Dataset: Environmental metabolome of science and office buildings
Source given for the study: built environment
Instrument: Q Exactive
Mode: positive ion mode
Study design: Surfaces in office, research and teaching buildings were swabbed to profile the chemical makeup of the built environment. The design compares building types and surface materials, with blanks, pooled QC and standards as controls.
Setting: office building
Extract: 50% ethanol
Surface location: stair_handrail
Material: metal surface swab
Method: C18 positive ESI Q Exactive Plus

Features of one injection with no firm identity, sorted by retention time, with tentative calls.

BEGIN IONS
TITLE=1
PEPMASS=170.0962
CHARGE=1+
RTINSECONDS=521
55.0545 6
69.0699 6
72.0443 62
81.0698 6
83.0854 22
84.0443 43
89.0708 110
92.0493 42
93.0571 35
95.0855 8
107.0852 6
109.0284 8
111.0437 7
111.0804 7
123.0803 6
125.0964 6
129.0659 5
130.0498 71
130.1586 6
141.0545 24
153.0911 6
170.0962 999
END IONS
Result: Composition C12H12N+; not identified further.

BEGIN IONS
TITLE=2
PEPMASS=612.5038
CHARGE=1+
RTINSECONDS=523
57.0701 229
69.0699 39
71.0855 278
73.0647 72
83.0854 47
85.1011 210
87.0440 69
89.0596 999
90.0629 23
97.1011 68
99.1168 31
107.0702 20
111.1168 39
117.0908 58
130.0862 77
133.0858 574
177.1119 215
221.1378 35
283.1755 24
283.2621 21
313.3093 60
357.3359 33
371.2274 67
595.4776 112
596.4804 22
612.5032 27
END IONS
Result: [M+NH4]+ of C32H66O9; a weak lead is CCCCCCCCCCCCOCCOCCOCCOCCOCCOCCOCCOCCOCCCC or something close to it.
Candidates for C32H66O9 [M+NH4]+, with the chance of each: 0.63 CCCCCCCCCCCCOCCOCCOCCOCCOCCOCCOCCOCCOCCCC; 0.04 CCCCCCCCCCCCCCCCOCCOCCOCCOCCOCCOCCOCCOCCO; 0.33 something else
Assigned peaks: 57.0701 C4H9+; 71.0855 C5H11+; 73.0647 C4H9O+; 83.0854 C6H11+; 85.1011 C6H13+; 87.0440 C4H7O2+; 97.1011 C7H13+; 117.0908 C6H13O2+; 313.3093 C20H41O2+; 371.2274 C16H35O9+; 595.4776 C32H67O9+ (NH3 lost); 612.5032 C32H70NO9+ precursor

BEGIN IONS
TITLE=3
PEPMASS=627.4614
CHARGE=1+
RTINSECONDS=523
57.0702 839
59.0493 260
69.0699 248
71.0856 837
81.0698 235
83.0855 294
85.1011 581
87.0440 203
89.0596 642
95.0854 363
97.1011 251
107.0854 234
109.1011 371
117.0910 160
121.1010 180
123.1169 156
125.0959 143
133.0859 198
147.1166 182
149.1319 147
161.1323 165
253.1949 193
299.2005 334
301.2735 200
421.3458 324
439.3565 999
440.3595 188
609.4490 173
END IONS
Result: C39H63O6+; most likely C39H62O6 as [M+H]+. No structure assigned.
Candidates for C39H62O6 [M+H]+, with the chance of each: 0.08 C=C(C)C1CCC2(C(=O)OCC)CCC3(C)C(CCC4C5(C)CCC(OC(=O)CC(C)(C)CC(=O)O)C(C)(C)C5CCC43C)C12; 0.06 C=C(C)C1CCC2(C(=O)OCCC)CCC3(C)C(CCC4C5(C)CCC(OC(=O)CC(C)(C)C(=O)O)C(C)(C)C5CCC43C)C12; 0.04 CC1(C)CCC2(C(=O)O)CCC3(C)C(=CCC4C5(C)CCC(OC(=O)CCCCCCCC(=O)O)C(C)(C)C5CCC43C)C2C1 (in silico); 0.82 something else
Assigned peaks: 57.0702 C4H9+; 59.0493 C3H7O+; 69.0699 C5H9+; 71.0856 C5H11+; 81.0698 C6H9+; 83.0855 C6H11+; 85.1011 C6H13+; 87.0440 C4H7O2+; 95.0854 C7H11+; 97.1011 C7H13+; 107.0854 C8H11+; 109.1011 C8H13+; 117.0910 C6H13O2+; 121.1010 C9H13+; 123.1169 C9H15+; 125.0959 C8H13O+; 147.1166 C11H15+; 149.1319 C11H17+; 161.1323 C12H17+; 253.1949 C19H25+; 299.2005 C20H27O2+; 301.2735 C18H37O3+; 421.3458 C30H45O+; 439.3565 C30H47O2+; 609.4490 C39H61O5+ (H2O lost)

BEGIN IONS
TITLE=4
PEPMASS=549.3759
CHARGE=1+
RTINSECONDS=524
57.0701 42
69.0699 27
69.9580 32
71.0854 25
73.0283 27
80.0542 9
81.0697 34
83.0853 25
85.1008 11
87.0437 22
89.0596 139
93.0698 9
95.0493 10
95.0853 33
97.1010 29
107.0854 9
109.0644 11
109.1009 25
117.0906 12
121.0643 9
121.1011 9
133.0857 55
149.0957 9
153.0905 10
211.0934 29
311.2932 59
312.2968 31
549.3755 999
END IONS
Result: Tentative composition C30H54NaO7+.
Assigned peaks: 57.0701 C4H9+; 69.0699 C5H9+; 71.0854 C5H11+; 73.0283 C3H5O2+; 81.0697 C6H9+; 83.0853 C6H11+; 85.1008 C6H13+; 87.0437 C4H7O2+; 93.0698 C7H9+; 95.0493 C6H7O+; 95.0853 C7H11+; 97.1010 C7H13+; 107.0854 C8H11+; 109.0644 C7H9O+; 109.1009 C8H13+; 117.0906 C6H13O2+; 121.0643 C8H9O+; 121.1011 C9H13+; 149.0957 C10H13O+; 153.0905 C9H13O2+; 211.0934 C9H16NaO4+; 311.2932 C20H39O2+; 549.3755 C30H54NaO7+ precursor

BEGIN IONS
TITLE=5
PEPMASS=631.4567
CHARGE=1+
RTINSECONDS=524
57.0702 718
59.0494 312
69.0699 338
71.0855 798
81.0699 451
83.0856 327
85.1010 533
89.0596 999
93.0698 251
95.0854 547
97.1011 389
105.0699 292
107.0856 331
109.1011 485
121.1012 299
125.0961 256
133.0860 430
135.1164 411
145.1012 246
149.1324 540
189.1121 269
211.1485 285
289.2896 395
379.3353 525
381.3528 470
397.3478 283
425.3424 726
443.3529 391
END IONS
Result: C38H63O7+; most likely C38H62O7 as [M+H]+. No structure assigned.
Assigned peaks: 57.0702 C4H9+; 59.0494 C3H7O+; 69.0699 C5H9+; 71.0855 C5H11+; 81.0699 C6H9+; 83.0856 C6H11+; 85.1010 C6H13+; 93.0698 C7H9+; 95.0854 C7H11+; 97.1011 C7H13+; 105.0699 C8H9+; 107.0856 C8H11+; 109.1011 C8H13+; 121.1012 C9H13+; 125.0961 C8H13O+; 135.1164 C10H15+; 145.1012 C11H13+; 149.1324 C11H17+; 189.1121 C9H17O4+; 211.1485 C16H19+; 289.2896 C21H37+; 379.3353 C28H43+; 425.3424 C29H45O2+; 443.3529 C29H47O3+

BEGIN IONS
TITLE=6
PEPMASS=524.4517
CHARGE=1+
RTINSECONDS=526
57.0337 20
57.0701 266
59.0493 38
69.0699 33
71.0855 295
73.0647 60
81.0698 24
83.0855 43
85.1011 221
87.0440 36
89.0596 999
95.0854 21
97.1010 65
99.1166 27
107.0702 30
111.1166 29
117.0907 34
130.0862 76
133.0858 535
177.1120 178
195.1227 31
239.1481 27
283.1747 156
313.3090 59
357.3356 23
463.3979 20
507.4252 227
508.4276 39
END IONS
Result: [M+NH4]+ of C28H58O7; a weak lead is CCCCCCCCCCCCCCCCOCCOCCOCCOCCOCCOCCO or something close to it.
Candidates for C28H58O7 [M+NH4]+, with the chance of each: 0.64 CCCCCCCCCCCCCCCCOCCOCCOCCOCCOCCOCCO; 0.36 something else
Assigned peaks: 57.0701 C4H9+; 71.0855 C5H11+; 73.0647 C4H9O+; 83.0855 C6H11+; 85.1011 C6H13+; 97.1010 C7H13+; 283.1747 C12H27O7+; 507.4252 C28H59O7+ (NH3 lost)

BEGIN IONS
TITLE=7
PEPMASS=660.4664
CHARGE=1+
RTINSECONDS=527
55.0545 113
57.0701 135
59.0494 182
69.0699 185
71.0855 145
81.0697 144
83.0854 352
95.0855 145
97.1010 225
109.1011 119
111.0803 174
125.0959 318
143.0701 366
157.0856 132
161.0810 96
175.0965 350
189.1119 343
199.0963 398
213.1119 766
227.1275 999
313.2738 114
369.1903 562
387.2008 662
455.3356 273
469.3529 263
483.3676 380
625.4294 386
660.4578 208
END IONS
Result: Tentative composition C35H66NO10+.
Assigned peaks: 55.0545 C4H7+; 57.0701 C4H9+; 59.0494 C3H7O+; 69.0699 C5H9+; 71.0855 C5H11+; 81.0697 C6H9+; 83.0854 C6H11+; 95.0855 C7H11+; 97.1010 C7H13+; 109.1011 C8H13+; 111.0803 C7H11O+; 125.0959 C8H13O+; 143.0701 C7H11O3+; 157.0856 C8H13O3+; 161.0810 C7H13O4+; 175.0965 C8H15O4+; 189.1119 C9H17O4+; 199.0963 C10H15O4+; 213.1119 C11H17O4+; 227.1275 C12H19O4+; 313.2738 C19H37O3+; 387.2008 C19H31O8+; 455.3356 C26H47O6+; 469.3529 C27H49O6+; 483.3676 C28H51O6+; 625.4294 C35H61O9+ (H2O + NH3 lost)

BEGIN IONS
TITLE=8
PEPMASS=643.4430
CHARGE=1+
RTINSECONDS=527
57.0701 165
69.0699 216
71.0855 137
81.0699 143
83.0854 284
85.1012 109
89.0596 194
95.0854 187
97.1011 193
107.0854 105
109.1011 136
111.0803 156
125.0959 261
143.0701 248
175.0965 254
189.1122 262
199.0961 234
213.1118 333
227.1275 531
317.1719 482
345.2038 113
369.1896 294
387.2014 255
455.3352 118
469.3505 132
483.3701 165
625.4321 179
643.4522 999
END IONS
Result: Mass differences fit H2O to 625.4321. Fragments with one fitting formula: 143.0701 C7H11O3+, 125.0959 C8H13O+, 111.0803 C7H11O+, 109.1011 C8H13+, 107.0854 C8H11+, 97.1011 C7H13+, 95.0854 C7H11+, 89.0596 C4H9O2+, 85.1012 C6H13+, 83.0854 C6H11+, 81.0699 C6H9+, 71.0855 C5H11+, 69.0699 C5H9+, 57.0701 C4H9+.

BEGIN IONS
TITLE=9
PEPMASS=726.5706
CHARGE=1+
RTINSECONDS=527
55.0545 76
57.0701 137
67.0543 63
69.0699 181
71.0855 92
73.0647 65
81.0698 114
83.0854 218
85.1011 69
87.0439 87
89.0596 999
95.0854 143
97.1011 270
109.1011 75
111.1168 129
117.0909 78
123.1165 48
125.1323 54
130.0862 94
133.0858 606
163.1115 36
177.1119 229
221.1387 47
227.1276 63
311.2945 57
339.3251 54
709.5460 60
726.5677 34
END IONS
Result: [M+NH4]+ of C38H76O11; a weak lead is CCCCCCCCC=CCCCCCCCCOCCOCCOCCOCCOCCOCCOCCOCCOCCOCCO or something close to it.
Candidates for C38H76O11 [M+NH4]+, with the chance of each: 0.63 CCCCCCCCC=CCCCCCCCCOCCOCCOCCOCCOCCOCCOCCOCCOCCOCCO; 0.37 something else
Assigned peaks: 55.0545 C4H7+; 57.0701 C4H9+; 67.0543 C5H7+; 69.0699 C5H9+; 71.0855 C5H11+; 73.0647 C4H9O+; 81.0698 C6H9+; 83.0854 C6H11+; 85.1011 C6H13+; 87.0439 C4H7O2+; 95.0854 C7H11+; 97.1011 C7H13+; 109.1011 C8H13+; 111.1168 C8H15+; 117.0909 C6H13O2+; 123.1165 C9H15+; 125.1323 C9H17+; 227.1276 C12H19O4+; 311.2945 C20H39O2+; 339.3251 C22H43O2+; 709.5460 C38H77O11+ (NH3 lost); 726.5677 C38H80NO11+ precursor

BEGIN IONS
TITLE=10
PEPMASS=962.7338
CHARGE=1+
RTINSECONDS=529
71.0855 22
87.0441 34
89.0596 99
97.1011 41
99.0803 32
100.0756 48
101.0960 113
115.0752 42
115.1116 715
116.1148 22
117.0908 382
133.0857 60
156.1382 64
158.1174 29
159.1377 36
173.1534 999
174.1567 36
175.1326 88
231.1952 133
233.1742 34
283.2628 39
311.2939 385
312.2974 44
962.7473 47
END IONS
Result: Tentative composition C49H104NO16+.
Candidates for C49H100O16 [M+NH4]+, with the chance of each: 0.13 CCCCOCC(C)OCC(C)OCC(C)OCC(C)OCC(C)OCC(C)OCC(C)OCC(C)OCC(C)OCC(C)OCC(C)OCC(C)OCC(C)OCC(C)OCC(C)O (in silico); 0.87 something else
Assigned peaks: 89.0596 C4H9O2+; 97.1011 C7H13+; 101.0960 C6H13O+; 115.0752 C6H11O2+; 115.1116 C7H15O+; 117.0908 C6H13O2+; 133.0857 C6H13O3+; 156.1382 C9H18NO+; 173.1534 C10H21O2+; 175.1326 C9H19O3+; 231.1952 C13H27O3+; 311.2939 C20H39O2+

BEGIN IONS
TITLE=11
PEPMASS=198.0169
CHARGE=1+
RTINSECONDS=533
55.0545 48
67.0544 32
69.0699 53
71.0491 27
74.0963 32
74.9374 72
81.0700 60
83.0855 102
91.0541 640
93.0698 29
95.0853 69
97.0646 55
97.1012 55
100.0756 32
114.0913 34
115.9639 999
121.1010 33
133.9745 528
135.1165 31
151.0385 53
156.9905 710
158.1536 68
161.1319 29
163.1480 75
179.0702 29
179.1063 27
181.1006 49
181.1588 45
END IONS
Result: Unknown.

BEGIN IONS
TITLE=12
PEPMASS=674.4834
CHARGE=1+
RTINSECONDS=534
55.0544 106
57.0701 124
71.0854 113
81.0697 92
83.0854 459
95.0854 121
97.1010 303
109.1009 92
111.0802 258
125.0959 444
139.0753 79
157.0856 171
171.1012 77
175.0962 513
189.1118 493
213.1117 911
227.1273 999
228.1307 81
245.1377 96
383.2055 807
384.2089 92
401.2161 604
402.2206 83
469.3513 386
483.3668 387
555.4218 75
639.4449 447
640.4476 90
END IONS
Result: Tentative composition C36H68NO10+.
Assigned peaks: 55.0544 C4H7+; 57.0701 C4H9+; 71.0854 C5H11+; 81.0697 C6H9+; 83.0854 C6H11+; 95.0854 C7H11+; 97.1010 C7H13+; 109.1009 C8H13+; 111.0802 C7H11O+; 125.0959 C8H13O+; 139.0753 C8H11O2+; 157.0856 C8H13O3+; 171.1012 C9H15O3+; 175.0962 C8H15O4+; 189.1118 C9H17O4+; 213.1117 C11H17O4+; 227.1273 C12H19O4+; 245.1377 C12H21O5+; 401.2161 C20H33O8+; 469.3513 C27H49O6+; 483.3668 C28H51O6+; 639.4449 C36H63O9+ (H2O + NH3 lost)

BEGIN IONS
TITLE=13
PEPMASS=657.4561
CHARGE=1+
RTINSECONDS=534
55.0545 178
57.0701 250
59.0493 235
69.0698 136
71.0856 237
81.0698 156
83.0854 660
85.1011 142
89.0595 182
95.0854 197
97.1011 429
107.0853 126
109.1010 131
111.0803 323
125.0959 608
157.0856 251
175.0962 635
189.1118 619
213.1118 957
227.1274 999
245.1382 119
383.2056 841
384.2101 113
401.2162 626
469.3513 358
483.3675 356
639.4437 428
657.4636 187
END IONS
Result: Tentative composition C36H65O10+.
Assigned peaks: 55.0545 C4H7+; 57.0701 C4H9+; 59.0493 C3H7O+; 69.0698 C5H9+; 71.0856 C5H11+; 81.0698 C6H9+; 83.0854 C6H11+; 85.1011 C6H13+; 95.0854 C7H11+; 97.1011 C7H13+; 107.0853 C8H11+; 109.1010 C8H13+; 111.0803 C7H11O+; 125.0959 C8H13O+; 157.0856 C8H13O3+; 175.0962 C8H15O4+; 189.1118 C9H17O4+; 213.1118 C11H17O4+; 227.1274 C12H19O4+; 245.1382 C12H21O5+; 383.2056 C20H31O7+; 401.2162 C20H33O8+; 469.3513 C27H49O6+; 483.3675 C28H51O6+; 639.4437 C36H63O9+ (H2O lost); 657.4636 C36H65O10+ precursor

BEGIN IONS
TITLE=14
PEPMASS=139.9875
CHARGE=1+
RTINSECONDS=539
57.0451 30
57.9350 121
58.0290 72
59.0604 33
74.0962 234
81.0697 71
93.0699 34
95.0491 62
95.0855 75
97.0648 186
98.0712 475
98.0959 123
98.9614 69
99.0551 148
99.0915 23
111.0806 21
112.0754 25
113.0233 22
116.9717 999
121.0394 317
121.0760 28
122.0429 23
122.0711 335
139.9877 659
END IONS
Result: Likely inorganic or metal-containing ion. A better scan would help confirm this.

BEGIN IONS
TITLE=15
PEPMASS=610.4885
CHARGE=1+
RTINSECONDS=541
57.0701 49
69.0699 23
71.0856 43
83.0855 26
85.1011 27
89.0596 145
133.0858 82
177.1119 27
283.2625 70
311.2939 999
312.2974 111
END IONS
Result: [M+NH4]+ of C32H64O9; a weak lead is CCCCCCCCCCCCCCCCCC(=O)OCCOCCOCCOCCOCCOCCOCCO or something close to it.
Candidates for C32H64O9 [M+NH4]+, with the chance of each: 0.69 CCCCCCCCCCCCCCCCCC(=O)OCCOCCOCCOCCOCCOCCOCCO; 0.31 something else
Assigned peaks: 57.0701 C4H9+; 71.0856 C5H11+; 283.2625 C18H35O2+; 311.2939 C20H39O2+
